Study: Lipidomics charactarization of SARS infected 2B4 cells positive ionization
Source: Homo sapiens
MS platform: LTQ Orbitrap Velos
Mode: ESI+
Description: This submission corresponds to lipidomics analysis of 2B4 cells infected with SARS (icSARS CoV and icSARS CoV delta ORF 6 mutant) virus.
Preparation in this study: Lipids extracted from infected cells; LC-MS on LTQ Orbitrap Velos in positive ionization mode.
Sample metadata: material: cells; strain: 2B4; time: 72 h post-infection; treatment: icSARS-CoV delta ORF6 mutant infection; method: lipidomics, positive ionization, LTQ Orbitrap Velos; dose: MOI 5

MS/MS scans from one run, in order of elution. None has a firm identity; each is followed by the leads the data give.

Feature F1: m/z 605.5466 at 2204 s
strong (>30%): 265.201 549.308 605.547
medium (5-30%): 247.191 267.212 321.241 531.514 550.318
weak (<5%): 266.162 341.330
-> Composition C39H73O4+; not identified further. This scan alone may not settle the call.

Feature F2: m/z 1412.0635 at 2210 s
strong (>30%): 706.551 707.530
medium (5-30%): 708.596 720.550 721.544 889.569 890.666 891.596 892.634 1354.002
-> Tentative composition C76H153N2O16P2+. Another ion of the same compound would help confirm this. Some main peaks are unassigned, so the spectrum may be mixed.

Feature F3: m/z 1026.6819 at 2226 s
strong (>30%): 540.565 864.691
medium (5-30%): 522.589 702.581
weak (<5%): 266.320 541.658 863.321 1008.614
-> Tentative composition C52H100NO18+. This scan alone may not settle the call. Some main peaks are unassigned, so the spectrum may be mixed.
